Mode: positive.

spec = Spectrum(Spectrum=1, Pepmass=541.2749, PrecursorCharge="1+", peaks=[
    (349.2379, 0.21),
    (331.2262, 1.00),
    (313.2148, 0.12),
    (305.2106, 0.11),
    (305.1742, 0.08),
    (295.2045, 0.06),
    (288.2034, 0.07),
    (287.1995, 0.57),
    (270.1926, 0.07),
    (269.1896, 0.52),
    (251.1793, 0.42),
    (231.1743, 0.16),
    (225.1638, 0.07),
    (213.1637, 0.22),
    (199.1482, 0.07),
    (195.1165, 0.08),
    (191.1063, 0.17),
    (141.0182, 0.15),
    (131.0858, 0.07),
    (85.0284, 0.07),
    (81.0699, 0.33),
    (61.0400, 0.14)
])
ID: Low-mass fragments fit 131.0858 C10H11+, 85.0284 C4H5O2+, 81.0699 C6H9+. Ranked ion formulas (unconfirmed): C26H41N2O10+ (score 0.42, explains 100%). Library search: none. RT = 4.0 min

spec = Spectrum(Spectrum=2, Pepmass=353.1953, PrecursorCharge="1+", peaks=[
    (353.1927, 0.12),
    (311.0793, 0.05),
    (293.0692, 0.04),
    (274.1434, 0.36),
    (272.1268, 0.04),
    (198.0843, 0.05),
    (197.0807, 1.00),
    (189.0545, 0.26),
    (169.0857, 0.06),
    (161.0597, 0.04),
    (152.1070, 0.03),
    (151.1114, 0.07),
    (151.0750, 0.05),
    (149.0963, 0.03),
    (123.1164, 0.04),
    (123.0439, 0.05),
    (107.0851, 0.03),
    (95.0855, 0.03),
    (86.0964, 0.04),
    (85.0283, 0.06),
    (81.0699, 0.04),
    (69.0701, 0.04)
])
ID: Likely formula C19H28O6 ([M+H]+, ion C19H29O6+). RT = 4.0 min.
Peak formulas, by exact mass: 353.1927 C19H29O6+ precursor; 197.0807 C10H13O4+; 189.0545 C11H9O3+; 169.0857 C9H13O3+; 161.0597 C10H9O2+; 151.1114 C10H15O+; 151.0750 C9H11O2+; 123.0439 C7H7O2+; 85.0283 C4H5O2+; 81.0699 C6H9+
Ranked candidates for C19H28O6 [M+H]+: COC1=C(OC)C(=O)C(CCCCCCCCCC(=O)O)=C(C)C1=O (0.08); COc1c(O)c(C)c(CC=C(C)CCCC(C)C(=O)O)c(O)c1OC (in silico) (0.03); other (0.89)

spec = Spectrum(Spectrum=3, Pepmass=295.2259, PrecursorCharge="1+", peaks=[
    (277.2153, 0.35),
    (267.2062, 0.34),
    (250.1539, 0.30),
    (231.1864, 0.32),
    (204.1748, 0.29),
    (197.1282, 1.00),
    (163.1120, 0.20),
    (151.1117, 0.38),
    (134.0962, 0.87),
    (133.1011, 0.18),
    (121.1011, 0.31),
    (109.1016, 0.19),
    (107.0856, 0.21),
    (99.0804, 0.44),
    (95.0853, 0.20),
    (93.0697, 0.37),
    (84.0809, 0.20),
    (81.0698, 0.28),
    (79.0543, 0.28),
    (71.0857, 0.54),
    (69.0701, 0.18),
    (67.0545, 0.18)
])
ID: Precursor loses H2O to 277.2153. Low-mass fragments fit 163.1120 C11H15O+, 151.1117 C10H15O+, 133.1011 C10H13+, 121.1011 C9H13+, 109.1016 C8H13+, 107.0856 C8H11+, 99.0804 C6H11O+, 95.0853 C7H11+, 93.0697 C7H9+, 84.0809 C5H10N+, 81.0698 C6H9+, 79.0543 C6H7+, 71.0857 C5H11+, 69.0701 C5H9+, 67.0545 C5H7+. Possible markers: 84.0809 (lysine or pipecolate immonium). No formula scored well. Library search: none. RT = 4.0 min

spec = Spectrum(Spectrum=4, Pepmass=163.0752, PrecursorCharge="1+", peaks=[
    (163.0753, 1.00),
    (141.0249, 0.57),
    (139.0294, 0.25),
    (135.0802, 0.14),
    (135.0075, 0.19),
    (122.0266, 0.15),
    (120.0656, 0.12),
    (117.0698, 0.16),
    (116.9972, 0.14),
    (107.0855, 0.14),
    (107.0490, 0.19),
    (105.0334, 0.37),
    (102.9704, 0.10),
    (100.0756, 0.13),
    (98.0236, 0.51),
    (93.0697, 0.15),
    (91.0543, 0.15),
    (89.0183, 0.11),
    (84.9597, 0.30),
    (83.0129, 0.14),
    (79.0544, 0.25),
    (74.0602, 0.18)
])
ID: Precursor loses CO to 135.0802, CH2O2 to 117.0698. Low-mass fragments fit 135.0802 C9H11O+, 117.0698 C9H9+, 107.0855 C8H11+, 107.0490 C7H7O+, 100.0756 C5H10NO+, 93.0697 C7H9+, 91.0543 C7H7+, 83.0129 C4H3O2+, 79.0544 C6H7+. Possible markers: 91.0543 (benzyl or tropylium). No formula scored well. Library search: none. RT = 4.1 min

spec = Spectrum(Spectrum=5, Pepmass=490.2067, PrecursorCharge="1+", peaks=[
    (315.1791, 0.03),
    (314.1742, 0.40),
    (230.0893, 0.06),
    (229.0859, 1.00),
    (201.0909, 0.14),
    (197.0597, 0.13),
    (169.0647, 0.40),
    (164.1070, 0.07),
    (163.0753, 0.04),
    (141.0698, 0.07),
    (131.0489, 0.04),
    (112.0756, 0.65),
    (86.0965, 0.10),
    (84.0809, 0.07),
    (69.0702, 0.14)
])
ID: Likely formula C25H31NO9 ([M+H]+, ion C25H32NO9+). Class: Organooxygen compounds. RT = 4.1 min.
Peak formulas, by exact mass: 314.1742 C19H24NO3+; 229.0859 C14H13O3+; 201.0909 C13H13O2+; 197.0597 C13H9O2+; 169.0647 C12H9O+; 164.1070 C10H14NO+; 163.0753 C10H11O2+; 141.0698 C11H9+; 131.0489 C9H7O+; 112.0756 C6H10NO+; 86.0965 C5H12N+; 84.0809 C5H10N+; 69.0702 C5H9+
Ranked candidates for C25H31NO9 [M+H]+: COc1cc(C=CC=CC=CC(=O)N2CCCCC2)ccc1OC1OC(C(=O)O)C(O)C(O)C1O (in silico) (0.15); other (0.85)

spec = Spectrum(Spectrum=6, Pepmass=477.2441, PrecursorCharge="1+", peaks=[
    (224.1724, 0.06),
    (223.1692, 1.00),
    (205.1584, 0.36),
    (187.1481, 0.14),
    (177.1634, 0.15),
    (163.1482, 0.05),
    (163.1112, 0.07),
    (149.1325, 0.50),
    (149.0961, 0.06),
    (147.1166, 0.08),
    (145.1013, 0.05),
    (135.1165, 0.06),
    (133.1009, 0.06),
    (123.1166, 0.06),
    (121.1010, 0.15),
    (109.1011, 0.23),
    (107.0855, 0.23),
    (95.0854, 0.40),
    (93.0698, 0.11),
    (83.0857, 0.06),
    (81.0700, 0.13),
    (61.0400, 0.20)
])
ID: Ranked ion formulas (unconfirmed): C21H37N2O10+ (score 0.52, explains 97%); C22H41N2O5S2+ (score 0.10, explains 97%). Assuming C21H37N2O10+: fragment formulas: 223.1692 C14H23O2+, 205.1584 C14H21O+, 187.1481 C14H19+, 177.1634 C13H21+, 163.1482 C12H19+, 163.1112 C11H15O+, 149.1325 C11H17+, 149.0961 C10H13O+, 147.1166 C11H15+, 145.1013 C11H13+, 135.1165 C10H15+, 133.1009 C10H13+, 123.1166 C9H15+, 121.1010 C9H13+, 109.1011 C8H13+, 107.0855 C8H11+, 95.0854 C7H11+, 93.0698 C7H9+, 83.0857 C6H11+, 81.0700 C6H9+. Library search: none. RT = 4.1 min

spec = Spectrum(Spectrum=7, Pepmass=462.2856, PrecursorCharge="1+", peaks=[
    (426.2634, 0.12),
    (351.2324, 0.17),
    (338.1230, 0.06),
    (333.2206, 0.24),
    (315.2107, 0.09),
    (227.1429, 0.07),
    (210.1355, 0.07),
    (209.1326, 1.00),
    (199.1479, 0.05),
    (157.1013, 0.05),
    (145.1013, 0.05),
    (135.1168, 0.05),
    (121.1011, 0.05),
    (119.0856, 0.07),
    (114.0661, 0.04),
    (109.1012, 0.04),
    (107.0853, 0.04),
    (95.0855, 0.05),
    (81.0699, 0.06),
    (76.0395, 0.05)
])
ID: Likely formula C26H39NO6 ([M+H]+, ion C26H40NO6+). Class: Steroids and steroid derivatives. RT = 4.1 min.
Peak formulas, by exact mass: 426.2634 C26H36NO4+ loss of 2 H2O; 351.2324 C24H31O2+; 333.2206 C24H29O+; 315.2107 C24H27+; 227.1429 C16H19O+; 209.1326 C16H17+; 199.1479 C15H19+; 157.1013 C12H13+; 145.1013 C11H13+; 135.1168 C10H15+; 121.1011 C9H13+; 119.0856 C9H11+; 109.1012 C8H13+; 107.0853 C8H11+; 95.0855 C7H11+; 81.0699 C6H9+; 76.0395 C2H6NO2+
Ranked candidates for C26H39NO6 [M+H]+: CC(CCC(=O)NCC(=O)O)C1CCC2C3C(O)CC4=CC(=O)CCC4(C)C3CC(O)C12C (in silico) (0.10); other (0.90)

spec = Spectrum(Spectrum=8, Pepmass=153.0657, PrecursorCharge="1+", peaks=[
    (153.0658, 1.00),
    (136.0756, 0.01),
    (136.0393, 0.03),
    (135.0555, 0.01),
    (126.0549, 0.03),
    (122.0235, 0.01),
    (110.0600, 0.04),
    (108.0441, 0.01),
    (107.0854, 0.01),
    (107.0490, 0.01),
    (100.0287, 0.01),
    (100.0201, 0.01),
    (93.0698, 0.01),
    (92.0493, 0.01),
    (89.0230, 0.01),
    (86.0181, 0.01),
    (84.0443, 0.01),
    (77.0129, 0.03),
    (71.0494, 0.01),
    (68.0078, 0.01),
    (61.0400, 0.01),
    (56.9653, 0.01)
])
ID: [M+H]+ of C7H8N2O2, probably N1-Methyl-2-pyridone-5-carboxamide, Cn1cc(C(N)=O)ccc1=O. RT = 4.1 min.
Peak formulas, by exact mass: 153.0658 C7H9N2O2+ precursor; 136.0393 C7H6NO2+ loss of NH3; 135.0555 C7H7N2O+ loss of H2O; 126.0549 C6H8NO2+ loss of HCN; 122.0235 C6H4NO2+ loss of CH5N; 110.0600 C6H8NO+ loss of HNCO; 108.0441 C6H6NO+ loss of CH3NO; 92.0493 C6H6N+ loss of CH3NO2; 84.0443 C4H6NO+ loss of C3H3NO; 77.0129 C4HN2+ loss of C3H8O2; 71.0494 C4H7O+ loss of C3H2N2O
Ranked candidates for C7H8N2O2 [M+H]+: N1-Methyl-2-pyridone-5-carboxamide, Cn1cc(C(N)=O)ccc1=O (0.86); other (0.14)

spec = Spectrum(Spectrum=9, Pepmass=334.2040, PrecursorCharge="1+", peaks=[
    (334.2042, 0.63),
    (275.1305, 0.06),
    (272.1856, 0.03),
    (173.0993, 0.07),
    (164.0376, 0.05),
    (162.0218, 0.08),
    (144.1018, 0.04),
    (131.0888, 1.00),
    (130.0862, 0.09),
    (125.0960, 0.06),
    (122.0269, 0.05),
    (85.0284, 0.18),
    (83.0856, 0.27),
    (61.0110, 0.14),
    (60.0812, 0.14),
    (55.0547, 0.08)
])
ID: Ranked ion formulas (unconfirmed): C16H32NO4S+ (score 0.81, explains 94%). The first would be C16H31NO4S as [M+H]+. Assuming C16H32NO4S+: main product ions: 275.1305 C13H23O4S+, 173.0993 C9H17OS+, 164.0376 C5H10NO3S+, 162.0218 C5H8NO3S+, 144.1018 C7H14NO2+, 131.0888 C7H15S+, 130.0862 C6H12NO2+, 125.0960 C8H13O+, 122.0269 C3H8NO2S+, 85.0284 C4H5O2+, 83.0856 C6H11+, 61.0110 C2H5S+, 60.0812 C3H10N+, 55.0547 C4H7+. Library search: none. RT = 4.1 min

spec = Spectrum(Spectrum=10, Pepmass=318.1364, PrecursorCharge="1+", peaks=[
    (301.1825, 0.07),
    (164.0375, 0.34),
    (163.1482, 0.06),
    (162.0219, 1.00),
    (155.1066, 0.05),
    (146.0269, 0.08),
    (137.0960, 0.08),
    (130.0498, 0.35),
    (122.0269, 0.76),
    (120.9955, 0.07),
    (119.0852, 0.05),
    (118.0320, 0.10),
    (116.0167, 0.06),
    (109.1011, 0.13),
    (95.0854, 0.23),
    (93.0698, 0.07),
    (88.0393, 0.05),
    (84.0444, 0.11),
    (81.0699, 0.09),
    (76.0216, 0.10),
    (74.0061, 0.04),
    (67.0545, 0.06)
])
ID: Ion formula probably C14H24NO5S+. RT = 4.1 min.
Peak formulas, by exact mass: 164.0375 C5H10NO3S+; 163.1482 C12H19+; 162.0219 C5H8NO3S+; 155.1066 C9H15O2+; 146.0269 C5H8NO2S+; 137.0960 C9H13O+; 130.0498 C5H8NO3+; 122.0269 C3H8NO2S+; 120.9955 C3H5O3S+; 119.0852 C9H11+; 118.0320 C4H8NOS+; 116.0167 C4H6NOS+; 109.1011 C8H13+; 95.0854 C7H11+; 93.0698 C7H9+; 88.0393 C3H6NO2+; 84.0444 C4H6NO+; 81.0699 C6H9+; 76.0216 C2H6NS+; 74.0061 C2H4NS+; 67.0545 C5H7+

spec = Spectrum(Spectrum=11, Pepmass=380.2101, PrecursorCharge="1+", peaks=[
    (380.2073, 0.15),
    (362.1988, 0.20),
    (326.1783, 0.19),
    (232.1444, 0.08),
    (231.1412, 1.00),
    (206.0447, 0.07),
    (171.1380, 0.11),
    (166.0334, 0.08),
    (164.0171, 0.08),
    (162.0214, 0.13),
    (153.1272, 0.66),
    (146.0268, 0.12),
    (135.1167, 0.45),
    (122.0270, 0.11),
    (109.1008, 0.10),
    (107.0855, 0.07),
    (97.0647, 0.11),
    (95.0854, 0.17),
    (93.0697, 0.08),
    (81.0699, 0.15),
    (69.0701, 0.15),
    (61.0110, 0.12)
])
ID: Ion formula probably C17H34NO6S+. RT = 4.1 min.
Peak formulas, by exact mass: 380.2073 C17H34NO6S+ precursor; 362.1988 C17H32NO5S+ loss of H2O; 326.1783 C17H28NO3S+ loss of 3 H2O; 231.1412 C12H23O2S+; 171.1380 C10H19O2+; 164.0171 C8H6NOS+; 162.0214 C5H8NO3S+; 153.1272 C10H17O+; 146.0268 C5H8NO2S+; 135.1167 C10H15+; 122.0270 C3H8NO2S+; 109.1008 C8H13+; 107.0855 C8H11+; 97.0647 C6H9O+; 95.0854 C7H11+; 93.0697 C7H9+; 81.0699 C6H9+; 69.0701 C5H9+; 61.0110 C2H5S+

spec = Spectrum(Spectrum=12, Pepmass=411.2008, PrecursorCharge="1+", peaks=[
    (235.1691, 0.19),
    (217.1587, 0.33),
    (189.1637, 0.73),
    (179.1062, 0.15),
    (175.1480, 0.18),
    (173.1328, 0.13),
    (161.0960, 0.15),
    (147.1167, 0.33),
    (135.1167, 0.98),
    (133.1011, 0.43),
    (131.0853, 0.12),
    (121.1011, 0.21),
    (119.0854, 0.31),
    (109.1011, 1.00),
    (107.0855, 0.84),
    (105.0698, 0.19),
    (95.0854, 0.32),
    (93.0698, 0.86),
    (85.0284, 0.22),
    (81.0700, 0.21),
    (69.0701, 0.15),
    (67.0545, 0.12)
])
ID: Ion formula probably C21H31O8+. RT = 4.1 min.
Peak formulas, by exact mass: 235.1691 C15H23O2+; 217.1587 C15H21O+; 189.1637 C14H21+; 179.1062 C11H15O2+; 175.1480 C13H19+; 173.1328 C13H17+; 161.0960 C11H13O+; 147.1167 C11H15+; 135.1167 C10H15+; 133.1011 C10H13+; 131.0853 C10H11+; 121.1011 C9H13+; 119.0854 C9H11+; 109.1011 C8H13+; 107.0855 C8H11+; 105.0698 C8H9+; 95.0854 C7H11+; 93.0698 C7H9+; 85.0284 C4H5O2+; 81.0700 C6H9+; 69.0701 C5H9+; 67.0545 C5H7+

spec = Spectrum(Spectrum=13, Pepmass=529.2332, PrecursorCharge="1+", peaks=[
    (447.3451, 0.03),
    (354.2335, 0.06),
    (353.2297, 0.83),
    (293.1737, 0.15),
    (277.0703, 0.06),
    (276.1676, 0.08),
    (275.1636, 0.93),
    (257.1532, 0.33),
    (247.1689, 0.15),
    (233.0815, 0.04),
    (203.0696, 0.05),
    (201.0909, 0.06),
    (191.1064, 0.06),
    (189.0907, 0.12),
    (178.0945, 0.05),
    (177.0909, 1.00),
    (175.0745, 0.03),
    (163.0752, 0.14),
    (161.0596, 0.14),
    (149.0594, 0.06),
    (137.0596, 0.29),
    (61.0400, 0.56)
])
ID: Ranked ion formulas (unconfirmed): C19H37N4O13+ (score 0.08, explains 97%). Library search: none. RT = 4.1 min

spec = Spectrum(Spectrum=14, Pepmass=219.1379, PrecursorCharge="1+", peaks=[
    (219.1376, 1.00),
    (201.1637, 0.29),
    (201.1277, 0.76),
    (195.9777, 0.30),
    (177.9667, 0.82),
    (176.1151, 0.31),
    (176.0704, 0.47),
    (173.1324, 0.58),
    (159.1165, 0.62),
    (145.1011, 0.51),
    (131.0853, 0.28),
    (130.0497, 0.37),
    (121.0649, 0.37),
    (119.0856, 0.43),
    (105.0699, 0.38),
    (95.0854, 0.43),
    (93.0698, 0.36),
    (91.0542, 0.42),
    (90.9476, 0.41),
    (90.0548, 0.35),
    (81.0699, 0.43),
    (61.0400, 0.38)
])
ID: Precursor loses H2O to 201.1277, CH2O2 to 173.1324, C2H4O2 to 159.1165. Low-mass fragments fit 173.1324 C13H17+, 159.1165 C12H15+, 145.1011 C11H13+, 131.0853 C10H11+, 121.0649 C8H9O+, 119.0856 C9H11+, 105.0699 C8H9+, 95.0854 C7H11+, 93.0698 C7H9+, 91.0542 C7H7+, 81.0699 C6H9+. Possible markers: 91.0542 (benzyl or tropylium). No formula scored well. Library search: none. RT = 4.2 min

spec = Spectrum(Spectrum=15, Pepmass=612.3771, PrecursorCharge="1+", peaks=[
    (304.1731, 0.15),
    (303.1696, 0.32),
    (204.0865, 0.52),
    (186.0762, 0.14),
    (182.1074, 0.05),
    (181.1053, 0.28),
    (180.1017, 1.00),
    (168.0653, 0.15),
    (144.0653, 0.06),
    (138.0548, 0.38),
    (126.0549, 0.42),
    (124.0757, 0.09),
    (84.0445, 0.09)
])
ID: Low-mass fragments fit 168.0653 C8H10NO3+, 144.0653 C6H10NO3+, 138.0548 C7H8NO2+, 126.0549 C6H8NO2+, 124.0757 C7H10NO+, 84.0445 C4H6NO+. No formula scored well. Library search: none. RT = 4.2 min

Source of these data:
Organism: Homo sapiens
Instrument: Q Exactive
Method: C18 RP-UHPLC, positive mode, Q Exactive
Clinical group: no diabetes, overweight
Material: urine
Title: IIN - Seed Urine Data
Accession: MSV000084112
